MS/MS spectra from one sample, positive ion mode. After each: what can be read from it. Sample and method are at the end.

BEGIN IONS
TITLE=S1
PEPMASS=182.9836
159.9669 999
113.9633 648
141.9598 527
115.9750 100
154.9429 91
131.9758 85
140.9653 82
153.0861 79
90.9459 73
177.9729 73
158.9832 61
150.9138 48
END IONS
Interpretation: Reads as inorganic or metal-containing ion. Confidence 0.80. RT = 0.6 min

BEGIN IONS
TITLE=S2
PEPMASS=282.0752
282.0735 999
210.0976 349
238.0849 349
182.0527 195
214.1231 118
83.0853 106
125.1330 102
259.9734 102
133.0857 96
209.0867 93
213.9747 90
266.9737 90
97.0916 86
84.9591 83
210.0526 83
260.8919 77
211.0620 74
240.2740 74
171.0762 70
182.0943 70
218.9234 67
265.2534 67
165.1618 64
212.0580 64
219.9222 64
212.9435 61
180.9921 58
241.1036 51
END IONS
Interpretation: Ion formula probably C16H12NO4+. A better scan would help confirm this. RT = 0.9 min

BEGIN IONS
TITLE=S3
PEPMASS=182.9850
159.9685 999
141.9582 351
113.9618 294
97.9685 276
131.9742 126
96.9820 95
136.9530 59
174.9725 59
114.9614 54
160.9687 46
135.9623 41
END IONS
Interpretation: Reads as inorganic or metal-containing ion. Confidence 0.80. RT = 1.0 min

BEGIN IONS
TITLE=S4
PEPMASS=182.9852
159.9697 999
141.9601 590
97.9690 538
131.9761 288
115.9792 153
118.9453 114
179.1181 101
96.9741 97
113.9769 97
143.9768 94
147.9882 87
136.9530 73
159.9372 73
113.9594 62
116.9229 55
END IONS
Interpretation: Reads as inorganic or metal-containing ion. Confidence 0.80. RT = 1.5 min

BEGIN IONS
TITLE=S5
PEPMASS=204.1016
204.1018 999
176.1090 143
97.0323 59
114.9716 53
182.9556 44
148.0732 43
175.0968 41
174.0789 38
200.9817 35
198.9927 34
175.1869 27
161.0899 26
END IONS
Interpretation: The ion is C12H14NO2+. A better scan would help confirm this. RT = 1.7 min

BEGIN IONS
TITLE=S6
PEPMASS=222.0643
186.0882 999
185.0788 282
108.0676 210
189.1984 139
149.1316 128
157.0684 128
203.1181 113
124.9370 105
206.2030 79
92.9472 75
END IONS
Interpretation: Mass differences fit HCl to 186.0882. RT = 1.8 min

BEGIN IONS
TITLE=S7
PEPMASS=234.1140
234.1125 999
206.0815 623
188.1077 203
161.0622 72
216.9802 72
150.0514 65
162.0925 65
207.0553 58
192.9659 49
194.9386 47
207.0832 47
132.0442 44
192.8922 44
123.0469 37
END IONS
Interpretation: Ion formula probably C13H16NO3+. A better scan would help confirm this. Confidence 0.65. RT = 2.0 min.
Fragment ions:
m/z 132.0442 C8H6NO+
m/z 188.1077 C12H14NO+ (CH2O2 lost)
m/z 206.0815 C11H12NO3+ (C2H4 lost)
m/z 234.1125 C13H16NO3+ precursor

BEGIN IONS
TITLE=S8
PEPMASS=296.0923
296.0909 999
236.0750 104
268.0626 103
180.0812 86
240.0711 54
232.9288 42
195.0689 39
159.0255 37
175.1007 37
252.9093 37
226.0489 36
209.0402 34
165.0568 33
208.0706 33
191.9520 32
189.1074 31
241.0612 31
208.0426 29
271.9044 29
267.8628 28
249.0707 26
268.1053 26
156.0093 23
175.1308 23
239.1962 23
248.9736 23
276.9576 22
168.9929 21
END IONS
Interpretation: Ion formula probably C17H14NO4+. A better scan would help confirm this. RT = 2.2 min

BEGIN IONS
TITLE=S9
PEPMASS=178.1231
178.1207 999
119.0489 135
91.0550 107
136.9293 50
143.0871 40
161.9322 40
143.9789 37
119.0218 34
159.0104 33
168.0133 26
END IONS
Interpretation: Mass differences fit C3H9N to 119.0489. By mass alone: 91.0550 C7H7+. Commonly read as 91.0550 (benzyl or tropylium), though other structures fit. RT = 2.4 min

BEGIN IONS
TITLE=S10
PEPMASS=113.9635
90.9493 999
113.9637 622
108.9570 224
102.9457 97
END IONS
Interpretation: Likely iron adduct ion: FeC2H4NO+. A better scan would help confirm this. Confidence 0.93. RT = 2.4 min

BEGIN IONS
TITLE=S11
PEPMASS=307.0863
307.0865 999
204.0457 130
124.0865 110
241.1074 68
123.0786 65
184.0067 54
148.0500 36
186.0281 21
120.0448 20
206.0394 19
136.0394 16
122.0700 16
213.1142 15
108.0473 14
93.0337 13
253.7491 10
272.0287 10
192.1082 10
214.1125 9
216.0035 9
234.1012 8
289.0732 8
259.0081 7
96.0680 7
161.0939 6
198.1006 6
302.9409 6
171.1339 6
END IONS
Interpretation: Likely Cc1cc(C)nc(NS(=O)(=O)c2ccc(NC=O)cc2)n1 (C13H14N4O3S, [M+H]+). Class: Benzene and substituted derivatives. Confidence 0.71. RT = 2.4 min.
Structure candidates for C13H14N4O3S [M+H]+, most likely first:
Cc1cc(C)nc(NS(=O)(=O)c2ccc(NC=O)cc2)n1, p=0.71
something else, p=0.29
Fragment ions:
m/z 93.0337 C6H5O+
m/z 108.0473 C3H10NOS+
m/z 120.0448 C7H6NO+ (*c1ccc(NC=O)cc1)
m/z 123.0786 C6H9N3+•
m/z 124.0865 C6H10N3+ (*Nc1nc(C)cc(C)n1)
m/z 136.0394 C7H6NO2+
m/z 148.0500 C7H6N3O+
m/z 184.0067 C7H6NO3S+ (*S(=O)(=O)c1ccc(NC=O)cc1)
m/z 204.0457 C9H8N4S+•
m/z 206.0394 C11H10O2S+•
m/z 213.1142 C12H13N4+ (CH2O3S lost)
m/z 241.1074 C13H13N4O+ (H2O2S lost)
m/z 289.0732 C13H13N4O2S+ (H2O lost)
m/z 307.0865 C13H15N4O3S+ precursor

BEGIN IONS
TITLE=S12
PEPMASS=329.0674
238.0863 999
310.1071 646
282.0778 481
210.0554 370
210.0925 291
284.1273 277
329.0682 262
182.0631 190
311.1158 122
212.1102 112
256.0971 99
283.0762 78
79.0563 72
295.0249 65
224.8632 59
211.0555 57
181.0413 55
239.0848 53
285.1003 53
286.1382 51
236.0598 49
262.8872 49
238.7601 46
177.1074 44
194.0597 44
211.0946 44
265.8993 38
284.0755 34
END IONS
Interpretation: Ion formula probably C13H14N4NaO3S+. Another ion of the same compound would help confirm this. RT = 2.5 min

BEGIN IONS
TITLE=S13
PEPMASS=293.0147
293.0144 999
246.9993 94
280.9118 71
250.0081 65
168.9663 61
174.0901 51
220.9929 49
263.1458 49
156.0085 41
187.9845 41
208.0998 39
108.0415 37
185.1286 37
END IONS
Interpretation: The ion is C9H10N4NaO2S2+. Another ion of the same compound would help confirm this. RT = 2.5 min

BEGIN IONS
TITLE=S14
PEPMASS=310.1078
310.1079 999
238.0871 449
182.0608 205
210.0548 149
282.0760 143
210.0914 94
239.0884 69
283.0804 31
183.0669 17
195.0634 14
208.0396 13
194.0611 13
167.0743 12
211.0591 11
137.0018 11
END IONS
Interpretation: Ion formula probably C18H16NO4+. Confidence 0.58. RT = 2.6 min.
Fragment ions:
m/z 182.0608 C12H8NO+
m/z 210.0548 C13H8NO2+
m/z 210.0914 C14H12NO+
m/z 238.0871 C15H12NO2+ (C3H4O2 lost)
m/z 282.0760 C16H12NO4+ (C2H4 lost)
m/z 310.1079 C18H16NO4+ precursor

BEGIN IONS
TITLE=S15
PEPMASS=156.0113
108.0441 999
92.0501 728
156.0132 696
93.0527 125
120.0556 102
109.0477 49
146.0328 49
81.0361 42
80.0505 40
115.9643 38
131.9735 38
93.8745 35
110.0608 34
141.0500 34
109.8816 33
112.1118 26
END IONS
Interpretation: Formula candidates: C6H6NO2S+, score 0.83. Under C6H6NO2S+: peaks explained: 108.0441 C6H6NO+, 92.0501 C6H6N+. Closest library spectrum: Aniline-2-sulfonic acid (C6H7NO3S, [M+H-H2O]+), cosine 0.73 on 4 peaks; too weak to name it. RT = 2.8 min

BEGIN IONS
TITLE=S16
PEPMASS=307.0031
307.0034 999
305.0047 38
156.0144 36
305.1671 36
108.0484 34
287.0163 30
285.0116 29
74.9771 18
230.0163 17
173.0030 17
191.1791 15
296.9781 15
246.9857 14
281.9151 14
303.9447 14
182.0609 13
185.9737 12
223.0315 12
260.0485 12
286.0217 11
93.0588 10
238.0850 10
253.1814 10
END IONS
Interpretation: The ion is C10H9ClN4NaO2S+. Another ion of the same compound would help confirm this. RT = 2.8 min

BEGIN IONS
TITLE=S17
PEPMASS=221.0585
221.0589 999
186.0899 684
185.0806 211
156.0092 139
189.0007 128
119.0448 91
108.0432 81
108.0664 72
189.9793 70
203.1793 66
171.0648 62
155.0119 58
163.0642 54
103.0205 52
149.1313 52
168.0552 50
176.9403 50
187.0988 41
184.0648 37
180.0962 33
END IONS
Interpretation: Ion formula probably C10H10ClN4+. Confidence 0.55. RT = 2.8 min.
Fragment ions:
m/z 108.0432 C4H4N4+•
m/z 155.0119 C5H4ClN4+ (C5H6 lost)
m/z 185.0806 C10H9N4+ (HCl lost)
m/z 186.0899 C10H10N4+•
m/z 221.0589 C10H10ClN4+ precursor

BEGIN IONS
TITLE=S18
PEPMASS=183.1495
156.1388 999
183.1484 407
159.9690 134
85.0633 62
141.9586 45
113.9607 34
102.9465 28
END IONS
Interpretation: Ion C10H19N2O+, likely [M+H]+ of C10H18N2O; structure open. A better scan would help confirm this. Confidence 0.88. RT = 3.2 min.
Fragment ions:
m/z 156.1388 C9H18NO+ (HCN lost)
m/z 183.1484 C10H19N2O+ precursor

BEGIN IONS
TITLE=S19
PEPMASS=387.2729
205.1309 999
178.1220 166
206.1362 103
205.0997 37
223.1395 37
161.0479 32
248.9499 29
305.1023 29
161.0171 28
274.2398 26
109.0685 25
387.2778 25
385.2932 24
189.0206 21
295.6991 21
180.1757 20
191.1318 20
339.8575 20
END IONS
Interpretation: Ion formula probably C20H36N4NaO2+. A better scan would help confirm this. Confidence 0.76. RT = 3.2 min.
Fragment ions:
m/z 178.1220 C11H16NO+
m/z 205.1309 C10H18N2NaO+

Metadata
Study organism: Homo sapiens
Mass spectrometer: maXis
Study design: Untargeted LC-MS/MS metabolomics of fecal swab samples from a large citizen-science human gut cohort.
Dataset: AmericanGut3K dataset
